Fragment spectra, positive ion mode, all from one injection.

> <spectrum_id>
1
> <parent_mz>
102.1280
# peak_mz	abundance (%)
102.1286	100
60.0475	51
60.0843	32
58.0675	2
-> Tentative composition C6H16N+. Observed at 142 s.

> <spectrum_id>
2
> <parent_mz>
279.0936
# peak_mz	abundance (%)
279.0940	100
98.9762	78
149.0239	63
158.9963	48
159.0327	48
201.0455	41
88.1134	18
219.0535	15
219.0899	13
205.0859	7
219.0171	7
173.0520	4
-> Ion formula C18H16OP+; adduct and structure open. Much of the strong signal is not assigned to this ion. Observed at 144 s.

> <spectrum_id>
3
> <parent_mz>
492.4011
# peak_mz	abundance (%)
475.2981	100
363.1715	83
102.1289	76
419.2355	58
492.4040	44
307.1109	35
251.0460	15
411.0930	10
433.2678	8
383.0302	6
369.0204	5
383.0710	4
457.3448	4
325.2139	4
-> Ion formula C28H55NNaO4+; adduct and structure open. Another ion of the same compound would help confirm this. Much of the strong signal is not assigned to this ion. Observed at 152 s.

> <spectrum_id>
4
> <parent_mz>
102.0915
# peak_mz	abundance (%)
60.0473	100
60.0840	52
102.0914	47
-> Tentative composition C5H12NO+. Observed at 153 s.

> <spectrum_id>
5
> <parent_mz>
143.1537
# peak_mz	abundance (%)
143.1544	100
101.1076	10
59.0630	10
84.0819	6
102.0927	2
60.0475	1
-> C8H19N2+; most likely C8H18N2 as [M+H]+. No structure assigned. Observed at 154 s.

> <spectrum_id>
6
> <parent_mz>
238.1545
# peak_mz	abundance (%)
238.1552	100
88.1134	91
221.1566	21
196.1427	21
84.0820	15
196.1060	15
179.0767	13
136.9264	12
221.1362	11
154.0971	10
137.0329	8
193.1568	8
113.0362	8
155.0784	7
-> Tentative composition C12H20N3O2+. Another ion of the same compound would help confirm this. Observed at 155 s.

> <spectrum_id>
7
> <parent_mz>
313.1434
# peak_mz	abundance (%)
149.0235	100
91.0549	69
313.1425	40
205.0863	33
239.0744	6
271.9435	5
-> Likely Benzyl butyl phthalate, CCCCOC(=O)c1ccccc1C(=O)OCc1ccccc1 or a close isomer (C19H20O4, [M+H]+). This scan alone may not settle the call. Observed at 156 s.
Ranked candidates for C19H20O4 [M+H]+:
  80% Benzyl butyl phthalate, CCCCOC(=O)c1ccccc1C(=O)OCc1ccccc1
  20% other
Peak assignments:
  91.0549 = C7H7+
  149.0235 = C8H5O3+
  205.0863 = C12H13O3+
  313.1425 = C19H21O4+ (precursor)

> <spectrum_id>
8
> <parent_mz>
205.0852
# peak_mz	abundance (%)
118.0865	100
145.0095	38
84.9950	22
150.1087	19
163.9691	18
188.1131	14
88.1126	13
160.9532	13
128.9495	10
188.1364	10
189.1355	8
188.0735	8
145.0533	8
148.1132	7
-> Tentative composition C12H13O3+. This spectrum alone may not be enough to confirm it. Much of the strong signal is not assigned to this ion. Observed at 158 s.

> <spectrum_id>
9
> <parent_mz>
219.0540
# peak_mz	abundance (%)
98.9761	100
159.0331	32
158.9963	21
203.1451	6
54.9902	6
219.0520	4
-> Reads as metal adduct ion. Observed at 161 s.

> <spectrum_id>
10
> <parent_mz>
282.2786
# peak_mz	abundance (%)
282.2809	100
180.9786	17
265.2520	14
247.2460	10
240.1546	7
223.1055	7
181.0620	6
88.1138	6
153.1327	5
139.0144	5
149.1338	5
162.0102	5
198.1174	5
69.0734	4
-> Tentative composition C18H36NO+. Observed at 162 s.

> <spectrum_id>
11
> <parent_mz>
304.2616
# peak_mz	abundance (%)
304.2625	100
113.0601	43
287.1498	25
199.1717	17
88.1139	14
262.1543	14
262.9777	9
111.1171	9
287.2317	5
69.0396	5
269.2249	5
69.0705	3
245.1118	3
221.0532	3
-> Tentative composition C18H35NNaO+. Another ion of the same compound would help confirm this. Observed at 162 s.

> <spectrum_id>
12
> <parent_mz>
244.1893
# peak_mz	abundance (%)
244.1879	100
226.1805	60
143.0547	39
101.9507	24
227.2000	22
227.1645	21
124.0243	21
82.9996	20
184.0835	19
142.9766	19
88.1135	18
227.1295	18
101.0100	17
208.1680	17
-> Neutral losses: 2 H2O to 208.1680. No formula scored well. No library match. Observed at 183 s.

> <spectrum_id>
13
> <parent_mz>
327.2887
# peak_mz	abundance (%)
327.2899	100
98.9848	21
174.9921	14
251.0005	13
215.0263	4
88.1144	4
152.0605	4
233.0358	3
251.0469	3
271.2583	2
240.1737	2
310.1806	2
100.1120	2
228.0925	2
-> Tentative composition C20H39O3+. Another ion of the same compound would help confirm this. Observed at 185 s.

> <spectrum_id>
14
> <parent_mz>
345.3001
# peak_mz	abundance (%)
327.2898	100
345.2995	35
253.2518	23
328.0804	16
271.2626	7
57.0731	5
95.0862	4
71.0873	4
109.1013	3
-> Tentatively the lipid MG 17:0 (C20H40O4, [M+H]+). Observed at 185 s.
Peak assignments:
  95.0862 = C7H11+
  253.2518 = C17H33O+
  271.2626 = C17H35O2+
  327.2898 = C20H39O3+
  345.2995 = C20H41O4+ (precursor)

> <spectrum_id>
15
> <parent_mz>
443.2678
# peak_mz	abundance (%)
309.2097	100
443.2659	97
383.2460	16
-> Neutral losses: C2H4O2 to 383.2460. Tentative formulas, best first: C21H39N4O4S+ (95% of fragment height). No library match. Observed at 187 s.

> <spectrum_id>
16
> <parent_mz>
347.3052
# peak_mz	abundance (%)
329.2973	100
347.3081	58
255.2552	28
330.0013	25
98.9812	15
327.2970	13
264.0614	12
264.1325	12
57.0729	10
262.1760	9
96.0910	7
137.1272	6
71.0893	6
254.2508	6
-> Tentative composition C22H39N2O+. Observed at 189 s.
Peak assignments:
  329.2973 = C22H37N2+
  347.3081 = C22H39N2O+ (precursor)

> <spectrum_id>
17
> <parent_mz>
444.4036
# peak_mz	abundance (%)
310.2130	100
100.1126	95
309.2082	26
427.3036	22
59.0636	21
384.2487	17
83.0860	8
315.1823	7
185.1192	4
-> Tentative composition C26H54NO4+. This spectrum alone may not be enough to confirm it. Observed at 190 s.

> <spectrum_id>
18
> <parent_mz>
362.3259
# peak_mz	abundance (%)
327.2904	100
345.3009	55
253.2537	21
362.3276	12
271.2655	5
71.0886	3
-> Likely the lipid MG 17:0 (C20H40O4, [M+NH4]+). Observed at 194 s.
Peak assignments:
  253.2537 = C17H33O+
  327.2904 = C20H39O3+
  345.3009 = C20H41O4+
  362.3276 = C20H44NO4+ (precursor)

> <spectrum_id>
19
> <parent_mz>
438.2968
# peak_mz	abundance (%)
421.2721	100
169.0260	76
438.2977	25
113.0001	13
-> Neutral losses: NH3 to 421.2721. Tentative formulas, best first: C21H45NO6P+ (95% of fragment height). Under C21H45NO6P+: fragment formulas: 421.2721 C21H42O6P+, 169.0260 C4H10O5P+, 113.0001 CH6O4P+. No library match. Observed at 195 s.

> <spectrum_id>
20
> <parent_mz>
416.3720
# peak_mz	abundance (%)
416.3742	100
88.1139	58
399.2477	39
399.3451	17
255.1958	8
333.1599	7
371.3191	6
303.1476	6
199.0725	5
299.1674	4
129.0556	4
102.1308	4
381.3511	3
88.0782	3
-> Tentative composition C24H50NO4+. This scan alone may not settle the call. Observed at 198 s.

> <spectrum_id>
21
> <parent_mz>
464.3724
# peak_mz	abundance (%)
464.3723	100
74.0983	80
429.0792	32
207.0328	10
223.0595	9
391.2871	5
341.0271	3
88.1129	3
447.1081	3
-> Tentative composition C28H50NO4+. This scan alone may not settle the call. Observed at 201 s.

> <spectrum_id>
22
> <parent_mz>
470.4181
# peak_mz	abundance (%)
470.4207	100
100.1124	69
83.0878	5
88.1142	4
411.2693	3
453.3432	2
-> Ion formula C28H56NO4+; adduct and structure open. This scan alone may not settle the call. Observed at 201 s.

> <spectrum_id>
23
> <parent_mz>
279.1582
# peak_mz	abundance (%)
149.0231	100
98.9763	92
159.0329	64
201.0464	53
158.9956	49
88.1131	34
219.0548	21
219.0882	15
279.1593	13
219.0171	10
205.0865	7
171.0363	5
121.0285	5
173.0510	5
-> Reads as calcium adduct ion (CaC10H27N2O4+). Observed at 216 s.

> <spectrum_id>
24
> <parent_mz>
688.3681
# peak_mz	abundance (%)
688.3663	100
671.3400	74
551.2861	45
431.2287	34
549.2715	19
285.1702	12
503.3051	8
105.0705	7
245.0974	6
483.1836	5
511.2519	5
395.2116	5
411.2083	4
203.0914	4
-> By mass alone: 105.0705 C8H9+. Tentative formulas, best first: C29H58N3O13S+ (100% of fragment height). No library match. Observed at 217 s.

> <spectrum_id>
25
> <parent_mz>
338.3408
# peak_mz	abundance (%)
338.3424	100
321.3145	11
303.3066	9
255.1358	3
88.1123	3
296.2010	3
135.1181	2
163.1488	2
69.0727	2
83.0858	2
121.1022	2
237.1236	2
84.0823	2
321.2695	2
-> Likely the lipid FA 22:1 amide (C22H43NO, [M+H]+). Observed at 222 s.
Peak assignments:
  83.0858 = C6H11+
  88.1123 = C5H14N+
  121.1022 = C9H13+
  163.1488 = C12H19+
  303.3066 = C22H39+
  321.3145 = C22H41O+
  338.3424 = C22H44NO+ (precursor)

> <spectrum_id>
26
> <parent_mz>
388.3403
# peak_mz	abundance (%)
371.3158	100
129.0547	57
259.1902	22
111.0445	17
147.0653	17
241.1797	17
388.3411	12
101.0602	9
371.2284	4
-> Likely Di(2-ethylhexyl) adipate, CCCCC(CC)COC(=O)CCCCC(=O)OCC(CC)CCCC (C22H42O4, [M+NH4]+). Observed at 232 s.
Ranked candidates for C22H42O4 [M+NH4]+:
  85% Di(2-ethylhexyl) adipate, CCCCC(CC)COC(=O)CCCCC(=O)OCC(CC)CCCC
  7% Dioctyl adipate, CCCCCCCCOC(=O)CCCCC(=O)OCCCCCCCC
  8% other
Peak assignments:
  101.0602 = C5H9O2+
  111.0445 = C6H7O2+
  129.0547 = C6H9O3+
  147.0653 = C6H11O4+
  259.1902 = C14H27O4+
  371.3158 = C22H43O4+
  388.3411 = C22H46NO4+ (precursor)

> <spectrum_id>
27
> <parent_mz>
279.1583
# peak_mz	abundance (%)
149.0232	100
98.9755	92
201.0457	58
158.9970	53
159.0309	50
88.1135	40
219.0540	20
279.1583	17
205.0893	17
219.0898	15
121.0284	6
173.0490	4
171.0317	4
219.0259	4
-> Reads as calcium adduct ion (CaC10H27N2O4+). Observed at 246 s.

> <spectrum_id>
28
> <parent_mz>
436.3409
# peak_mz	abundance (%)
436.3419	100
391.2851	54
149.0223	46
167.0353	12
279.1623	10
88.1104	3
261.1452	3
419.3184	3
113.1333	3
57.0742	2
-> Tentative composition C26H46NO4+. Another ion of the same compound would help confirm this. Observed at 247 s.

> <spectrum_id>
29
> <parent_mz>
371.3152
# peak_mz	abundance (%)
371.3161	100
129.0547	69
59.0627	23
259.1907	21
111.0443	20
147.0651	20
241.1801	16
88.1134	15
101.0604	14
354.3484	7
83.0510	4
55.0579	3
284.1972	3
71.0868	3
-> [M+H]+ of C22H42O4; best candidate, uncertain: Di(2-ethylhexyl) adipate, CCCCC(CC)COC(=O)CCCCC(=O)OCC(CC)CCCC. Observed at 251 s.
Ranked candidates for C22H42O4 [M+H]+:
  56% Di(2-ethylhexyl) adipate, CCCCC(CC)COC(=O)CCCCC(=O)OCC(CC)CCCC
  12% Dioctyl adipate, CCCCCCCCOC(=O)CCCCC(=O)OCCCCCCCC
  4% bis(6-methylheptyl) hexanedioate, CC(C)CCCCCOC(=O)CCCCC(=O)OCCCCCC(C)C
  28% other
Peak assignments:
  101.0604 = C5H9O2+
  111.0443 = C6H7O2+
  129.0547 = C6H9O3+
  147.0651 = C6H11O4+
  241.1801 = C14H25O3+
  259.1907 = C14H27O4+
  371.3161 = C22H43O4+ (precursor)

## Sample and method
Sample metadata: run type: standard; method: reversed-phase LC-MS, positive mode, QTOF; material: lipid standards
Dataset: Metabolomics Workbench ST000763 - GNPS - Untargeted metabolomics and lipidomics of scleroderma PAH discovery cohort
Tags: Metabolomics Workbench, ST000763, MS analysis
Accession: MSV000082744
